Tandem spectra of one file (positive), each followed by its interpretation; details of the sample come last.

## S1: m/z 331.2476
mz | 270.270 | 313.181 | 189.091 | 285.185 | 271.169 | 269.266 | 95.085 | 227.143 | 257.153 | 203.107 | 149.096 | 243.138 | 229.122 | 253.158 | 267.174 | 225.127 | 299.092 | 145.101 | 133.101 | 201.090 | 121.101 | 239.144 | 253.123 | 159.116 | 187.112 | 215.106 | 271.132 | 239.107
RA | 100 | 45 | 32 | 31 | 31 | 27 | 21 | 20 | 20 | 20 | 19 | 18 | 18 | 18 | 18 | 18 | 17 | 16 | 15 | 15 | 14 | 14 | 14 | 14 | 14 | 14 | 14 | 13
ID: Tentative composition C18H35O5+. Another ion of the same compound would help confirm this. Elutes at 14.9 min.

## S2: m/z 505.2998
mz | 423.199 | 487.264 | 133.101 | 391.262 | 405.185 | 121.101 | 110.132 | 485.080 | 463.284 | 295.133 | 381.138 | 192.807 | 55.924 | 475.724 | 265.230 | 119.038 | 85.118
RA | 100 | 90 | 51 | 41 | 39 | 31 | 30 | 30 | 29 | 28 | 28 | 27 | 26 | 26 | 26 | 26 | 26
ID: Tentative composition C25H45O10+. Another ion of the same compound would help confirm this. Elutes at 14.8 min.

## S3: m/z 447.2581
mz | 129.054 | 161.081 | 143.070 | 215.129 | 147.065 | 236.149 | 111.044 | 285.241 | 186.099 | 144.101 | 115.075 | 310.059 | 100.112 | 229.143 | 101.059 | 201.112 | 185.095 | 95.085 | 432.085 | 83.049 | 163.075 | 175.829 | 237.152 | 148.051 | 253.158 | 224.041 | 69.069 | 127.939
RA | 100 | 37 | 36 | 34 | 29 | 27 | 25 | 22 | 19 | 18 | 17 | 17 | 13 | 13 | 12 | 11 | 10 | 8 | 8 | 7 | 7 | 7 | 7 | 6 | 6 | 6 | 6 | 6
annotation | C6H9O3+ | C7H13O4+ | C7H11O3+ | - | C6H11O4+ | - | C6H7O2+ | C17H33O3+ (loss of C5H6O6) | - | - | C6H11O2+ | - | - | C12H21O4+ | C5H9O2+ | C10H17O4+ | C13H13O+ | C7H11+ | - | C5H7O+ | C10H11O2+ | - | - | - | - | - | C5H9+ | -
ID: C22H39O9+; most likely C22H38O9 as [M+H]+. No structure assigned. Estimated probability 0.72. Elutes at 16.0 min.

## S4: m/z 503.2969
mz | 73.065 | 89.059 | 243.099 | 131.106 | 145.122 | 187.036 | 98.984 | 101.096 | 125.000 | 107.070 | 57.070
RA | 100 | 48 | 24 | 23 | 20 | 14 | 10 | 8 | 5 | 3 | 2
annotation | C4H9O+ | C4H9O2+ | C8H20O6P+ | C7H15O2+ | C8H17O2+ | C4H12O6P+ | H4O4P+ | C6H13O+ | C2H6O4P+ | - | -
ID: Tentative composition C22H48O10P+. Class: Organic phosphoric acids and derivatives. Estimated probability 0.81. Elutes at 16.2 min.

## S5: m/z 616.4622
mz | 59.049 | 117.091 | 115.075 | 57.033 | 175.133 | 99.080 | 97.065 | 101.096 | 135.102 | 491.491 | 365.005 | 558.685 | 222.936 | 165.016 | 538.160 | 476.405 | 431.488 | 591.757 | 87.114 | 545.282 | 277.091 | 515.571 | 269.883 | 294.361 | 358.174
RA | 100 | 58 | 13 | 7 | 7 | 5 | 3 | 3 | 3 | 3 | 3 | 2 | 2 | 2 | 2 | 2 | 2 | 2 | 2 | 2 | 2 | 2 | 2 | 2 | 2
annotation | C3H7O+ | C6H13O2+ | C6H11O2+ | C3H5O+ | C9H19O3+ | C6H11O+ | - | - | - | - | - | - | - | - | - | - | - | - | - | - | - | - | - | - | -
ID: [M+NH4]+ of C30H62O11, probably PPG (10), CC(O)COC(C)COC(C)COC(C)COC(C)COC(C)COC(C)COC(C)COC(C)COC(C)CO. Estimated probability 0.80. Elutes at 15.6 min.
Possible structures for C30H62O11 [M+NH4]+ (probability): PPG (10), CC(O)COC(C)COC(C)COC(C)COC(C)COC(C)COC(C)COC(C)COC(C)COC(C)CO (0.80); CC(O)COC(C)COC(C)COC(C)COC(C)COCC(C)OCC(C)OCC(C)OCC(C)OCC(C)O (0.06); something else (0.14)

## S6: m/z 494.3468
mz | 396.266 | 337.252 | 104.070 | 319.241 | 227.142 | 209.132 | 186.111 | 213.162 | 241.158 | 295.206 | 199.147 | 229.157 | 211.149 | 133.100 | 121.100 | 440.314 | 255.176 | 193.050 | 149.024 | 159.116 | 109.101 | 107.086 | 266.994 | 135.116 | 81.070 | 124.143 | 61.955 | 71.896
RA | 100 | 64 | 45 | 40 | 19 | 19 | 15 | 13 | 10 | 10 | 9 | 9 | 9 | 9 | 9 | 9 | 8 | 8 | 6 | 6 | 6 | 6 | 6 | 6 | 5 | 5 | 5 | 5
annotation | C26H36O3+• | - | C4H10NO2+ | - | C16H19O+ | C16H17+ | C9H16NO3+ | C16H21+ | C17H21O+ | - | C15H19+ | C16H21O+ | - | C10H13+ | C9H13+ | C28H42NO3+ (loss of 3 H2O) | - | C10H9O4+ | C8H5O3+ | C12H15+ | C8H13+ | C8H11+ | - | C10H15+ | C6H9+ | - | - | -
ID: [M+H]+ of C28H47NO6; a weak lead is CCOC(=O)CNC(=O)CCC(C)C1CCC2C3C(O)CC4CC(O)CCC4(C)C3CC(O)C12C or something close to it. Estimated probability 0.51. Elutes at 15.0 min.
Possible structures for C28H47NO6 [M+H]+ (probability): CCOC(=O)CNC(=O)CCC(C)C1CCC2C3C(O)CC4CC(O)CCC4(C)C3CC(O)C12C (0.33); CCC(NC(=O)CCC(C)C1CCC2C3C(O)CC4CC(O)CCC4(C)C3CC(O)C12C)C(=O)O (in silico) (0.03); something else (0.64)

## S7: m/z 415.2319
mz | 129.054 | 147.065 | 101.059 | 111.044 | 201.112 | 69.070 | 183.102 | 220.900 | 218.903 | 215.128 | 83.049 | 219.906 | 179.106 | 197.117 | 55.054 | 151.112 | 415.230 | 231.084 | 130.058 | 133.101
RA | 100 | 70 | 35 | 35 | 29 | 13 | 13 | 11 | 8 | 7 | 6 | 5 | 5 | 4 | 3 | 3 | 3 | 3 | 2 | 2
annotation | C6H9O3+ | C6H11O4+ | C5H9O2+ | C6H7O2+ | C10H17O4+ | C5H9+ | C10H15O3+ | - | - | C11H19O4+ | C5H7O+ | - | C11H15O2+ | C11H17O3+ | - | - | precursor | - | - | -
ID: C21H35O8+; most likely C21H34O8 as [M+H]+. No structure assigned. Estimated probability 0.85. Elutes at 14.8 min.

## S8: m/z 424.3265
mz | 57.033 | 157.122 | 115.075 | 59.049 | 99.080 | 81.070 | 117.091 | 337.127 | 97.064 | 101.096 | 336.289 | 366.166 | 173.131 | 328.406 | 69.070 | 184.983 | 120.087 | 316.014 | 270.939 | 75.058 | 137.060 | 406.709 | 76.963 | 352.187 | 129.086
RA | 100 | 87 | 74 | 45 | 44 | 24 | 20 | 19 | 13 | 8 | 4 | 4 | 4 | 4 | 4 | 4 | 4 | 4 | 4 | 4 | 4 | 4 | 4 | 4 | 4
annotation | C3H5O+ | C9H17O2+ | C6H11O2+ | C3H7O+ | C6H11O+ | C6H9+ | C6H13O2+ | - | C6H9O+ | C6H13O+ | - | - | - | - | C5H9+ | - | - | - | - | - | - | - | - | - | -
ID: [M+NH4]+ of C21H42O7; best candidate, uncertain: C=CCOCC(C)OCC(C)OCC(C)OCC(C)OCC(C)OCC(C)O. Estimated probability 0.61. Elutes at 15.3 min.
Possible structures for C21H42O7 [M+NH4]+ (probability): C=CCOCC(C)OCC(C)OCC(C)OCC(C)OCC(C)OCC(C)O (0.61); C=CCOC(C)COC(C)COC(C)COC(C)COC(C)COC(C)CO (in silico) (0.03); something else (0.36)

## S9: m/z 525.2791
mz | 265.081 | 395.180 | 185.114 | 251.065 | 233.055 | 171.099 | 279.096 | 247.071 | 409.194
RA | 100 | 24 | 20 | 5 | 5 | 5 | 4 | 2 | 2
annotation | C8H19NaO6P+ | C15H33NaO8P+ (loss of C7H14O2) | C8H18NaO3+ | C7H17NaO6P+ | C7H15NaO5P+ | C7H16NaO3+ | - | - | -
ID: C22H47NaO10P+; most likely C22H47O10P as [M+Na]+. No structure assigned. Estimated probability 0.81. Elutes at 16.1 min.
Possible structures for C22H47O10P [M+Na]+ (probability): CCCCOCCOCCOP(=O)(OCCOCCOCCC)OCCOCCOCCC (in silico) (0.19); something else (0.81)

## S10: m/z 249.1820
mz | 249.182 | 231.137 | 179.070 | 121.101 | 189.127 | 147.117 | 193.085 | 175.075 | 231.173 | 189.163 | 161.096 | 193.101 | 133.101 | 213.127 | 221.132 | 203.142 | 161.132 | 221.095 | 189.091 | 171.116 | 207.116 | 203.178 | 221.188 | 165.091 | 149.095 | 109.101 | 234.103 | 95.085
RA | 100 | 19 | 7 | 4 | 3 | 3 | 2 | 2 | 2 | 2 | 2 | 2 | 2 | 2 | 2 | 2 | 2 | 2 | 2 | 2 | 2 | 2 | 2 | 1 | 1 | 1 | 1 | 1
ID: The ion is C14H26NaO2+. Another ion of the same compound would help confirm this. Elutes at 16.2 min.

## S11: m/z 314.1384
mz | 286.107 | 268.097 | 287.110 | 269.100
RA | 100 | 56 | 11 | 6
annotation | C16H16NO4+ (loss of C2H4) | C16H14NO3+ (loss of C2H6O) | - | -
ID: [M+H]+ of C18H19NO4, probably Coumarin 314, CCOC(=O)c1cc2cc3c4c(c2oc1=O)CCCN4CCC3. Estimated probability 0.86. Elutes at 15.6 min.
Possible structures for C18H19NO4 [M+H]+ (probability): Coumarin 314, CCOC(=O)c1cc2cc3c4c(c2oc1=O)CCCN4CCC3 (0.86); something else (0.14)

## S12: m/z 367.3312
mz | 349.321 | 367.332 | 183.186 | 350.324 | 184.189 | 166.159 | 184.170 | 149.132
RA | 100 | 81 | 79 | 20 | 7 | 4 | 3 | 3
annotation | C22H41N2O+ (loss of H2O) | precursor | C11H23N2+ (loss of C11H20O2) | - | - | - | - | -
ID: [M+H]+ of C22H42N2O2; best candidate, uncertain: 1,13-diazacyclotetracosane-2,14-dione, O=C1CCCCCCCCCCNC(=O)CCCCCCCCCCN1. Estimated probability 0.56. Elutes at 16.0 min.
Possible structures for C22H42N2O2 [M+H]+ (probability): 1,13-diazacyclotetracosane-2,14-dione, O=C1CCCCCCCCCCNC(=O)CCCCCCCCCCN1 (0.56); something else (0.44)

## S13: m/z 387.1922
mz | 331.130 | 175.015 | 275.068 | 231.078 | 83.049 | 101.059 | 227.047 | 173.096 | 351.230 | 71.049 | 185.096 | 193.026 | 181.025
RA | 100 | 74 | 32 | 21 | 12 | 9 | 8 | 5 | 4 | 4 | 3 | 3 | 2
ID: Losses from the precursor: C4H8 to 331.130. Small ions: 101.059 C5H9O2+, 83.049 C5H7O+. Ranked ion formulas (unconfirmed): C19H32O6P+, score 0.38. Elutes at 16.1 min.

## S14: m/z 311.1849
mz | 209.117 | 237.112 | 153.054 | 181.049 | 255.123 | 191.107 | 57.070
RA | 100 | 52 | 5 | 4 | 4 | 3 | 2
annotation | C12H17O3+ (loss of C5H10O2) | C13H17O4+ (loss of C4H10O) | C8H9O3+ (loss of C9H18O2) | C9H9O4+ (loss of C8H18O) | - | - | -
ID: C17H27O5+; most likely C17H26O5 as [M+H]+. No structure assigned. Estimated probability 0.83. Elutes at 15.0 min.

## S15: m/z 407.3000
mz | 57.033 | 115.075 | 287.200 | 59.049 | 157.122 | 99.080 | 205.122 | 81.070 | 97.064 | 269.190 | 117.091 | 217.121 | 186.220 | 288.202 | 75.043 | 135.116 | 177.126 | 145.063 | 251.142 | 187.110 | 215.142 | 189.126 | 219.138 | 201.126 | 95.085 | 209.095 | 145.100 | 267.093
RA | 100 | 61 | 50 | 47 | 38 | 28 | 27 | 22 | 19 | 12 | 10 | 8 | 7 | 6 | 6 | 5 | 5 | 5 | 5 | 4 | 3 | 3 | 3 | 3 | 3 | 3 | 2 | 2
annotation | C3H5O+ | C6H11O2+ | - | C3H7O+ | C9H17O2+ | C6H11O+ | C13H17O2+ | C6H9+ | C6H9O+ | - | C6H13O2+ | - | - | - | C3H7O2+ | C10H15+ | - | - | - | - | - | - | - | - | - | - | - | -
ID: [M+H]+ of C21H42O7; best candidate, uncertain: C=CCOCC(C)OCC(C)OCC(C)OCC(C)OCC(C)OCC(C)O. Class: Organooxygen compounds. Estimated probability 0.52. Elutes at 15.1 min.
Possible structures for C21H42O7 [M+H]+ (probability): C=CCOCC(C)OCC(C)OCC(C)OCC(C)OCC(C)OCC(C)O (0.52); something else (0.48)

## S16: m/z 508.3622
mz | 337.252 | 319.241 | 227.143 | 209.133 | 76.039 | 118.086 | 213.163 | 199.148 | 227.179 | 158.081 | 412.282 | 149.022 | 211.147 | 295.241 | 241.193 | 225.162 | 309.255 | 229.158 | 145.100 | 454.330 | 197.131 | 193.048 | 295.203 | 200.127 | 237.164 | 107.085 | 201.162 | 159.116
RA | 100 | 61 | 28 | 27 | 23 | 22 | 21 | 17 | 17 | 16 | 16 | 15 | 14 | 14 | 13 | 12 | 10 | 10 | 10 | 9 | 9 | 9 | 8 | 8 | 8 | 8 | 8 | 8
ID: The ion is C29H50NO6+. Elutes at 15.8 min.

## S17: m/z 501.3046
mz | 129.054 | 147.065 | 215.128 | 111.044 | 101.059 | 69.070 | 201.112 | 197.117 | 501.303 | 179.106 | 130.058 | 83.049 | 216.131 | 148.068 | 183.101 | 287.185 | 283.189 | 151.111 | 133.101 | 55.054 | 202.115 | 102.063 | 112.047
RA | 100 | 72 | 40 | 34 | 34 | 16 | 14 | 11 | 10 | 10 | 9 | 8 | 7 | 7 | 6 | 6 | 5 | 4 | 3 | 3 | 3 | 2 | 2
annotation | C6H9O3+ | C6H11O4+ | C11H19O4+ | C6H7O2+ | C5H9O2+ | C5H9+ | C10H17O4+ | C11H17O3+ | precursor | C11H15O2+ | - | C5H7O+ | - | - | C10H15O3+ | C15H27O5+ | C16H27O4+ | - | - | - | - | - | -
ID: Tentative composition C26H45O9+. Estimated probability 0.70. Elutes at 15.9 min.

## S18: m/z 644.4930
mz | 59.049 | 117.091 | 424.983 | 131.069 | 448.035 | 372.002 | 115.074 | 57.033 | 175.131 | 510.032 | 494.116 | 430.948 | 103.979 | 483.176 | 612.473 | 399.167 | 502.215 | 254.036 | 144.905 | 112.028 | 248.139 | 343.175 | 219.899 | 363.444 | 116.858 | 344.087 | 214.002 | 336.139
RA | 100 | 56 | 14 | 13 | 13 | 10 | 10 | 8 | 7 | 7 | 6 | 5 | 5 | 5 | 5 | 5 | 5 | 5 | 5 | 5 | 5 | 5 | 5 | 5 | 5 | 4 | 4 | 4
annotation | C3H7O+ | C6H13O2+ | - | C6H11O3+ | - | - | C6H11O2+ | C3H5O+ | - | - | - | - | - | - | - | - | - | - | - | - | - | C17H27O7+ | - | - | - | - | - | -
ID: C32H70NO11+; most likely C32H66O11 as [M+NH4]+. No structure assigned. This scan alone may not settle the call. Estimated probability 0.91. Elutes at 15.4 min.
Possible structures for C32H66O11 [M+NH4]+ (probability): CCOC(C)COC(C)COC(C)COC(C)COC(C)COC(C)COC(C)COC(C)COC(C)COC(C)CO (0.44); something else (0.56)

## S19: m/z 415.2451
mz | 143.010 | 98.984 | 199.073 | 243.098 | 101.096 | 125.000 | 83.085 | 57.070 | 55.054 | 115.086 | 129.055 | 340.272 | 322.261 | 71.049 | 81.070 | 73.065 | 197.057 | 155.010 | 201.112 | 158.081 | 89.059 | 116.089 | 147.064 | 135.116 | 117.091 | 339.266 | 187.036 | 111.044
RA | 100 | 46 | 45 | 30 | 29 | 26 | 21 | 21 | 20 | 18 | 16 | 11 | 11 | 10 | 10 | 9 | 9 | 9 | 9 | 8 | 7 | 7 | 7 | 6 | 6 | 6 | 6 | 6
annotation | C2H8O5P+ | H4O4P+ | C6H16O5P+ | C8H20O6P+ (loss of C10H20O2) | C6H13O+ | C2H6O4P+ | C6H11+ | C4H9+ | C4H7+ | - | C6H9O3+ | - | - | C4H7O+ | C6H9+ | C4H9O+ | C6H14O5P+ | C3H8O5P+ | C10H17O4+ | - | C4H9O2+ | - | C6H11O4+ | C10H15+ | - | - | C4H12O6P+ | C6H7O2+
ID: C18H40O8P+; most likely C18H39O8P as [M+H]+. No structure assigned. Estimated probability 0.95. Elutes at 15.0 min.
Possible structures for C18H39O8P [M+H]+ (probability): bis(2-butoxyethyl) 2-(3-hydroxybutoxy)ethyl phosphate, CCCCOCCOP(=O)(OCCOCCCC)OCCOCCC(C)O (0.30); bis(2-butoxyethyl) 2-(2-hydroxybutoxy)ethyl phosphate, CCCCOCCOP(=O)(OCCOCCCC)OCCOCC(O)CC (in silico) (0.06); bis(2-butoxyethyl) 2-(4-hydroxybutoxy)ethyl phosphate, CCCCOCCOP(=O)(OCCOCCCC)OCCOCCCCO (0.05); bis(2-butoxyethyl) 2-(1-hydroxybutoxy)ethyl phosphate, CCCCOCCOP(=O)(OCCOCCCC)OCCOC(O)CCC (0.05); something else (0.54)

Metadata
Source given for the study: environmental samples
Acquired on: Q Exactive
Preparation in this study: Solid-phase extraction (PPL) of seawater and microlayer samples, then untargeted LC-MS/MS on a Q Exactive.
Run details: setting: seaspray mesocosm; material: dissolved organic matter; extract: solid-phase extraction (PPL)
Title: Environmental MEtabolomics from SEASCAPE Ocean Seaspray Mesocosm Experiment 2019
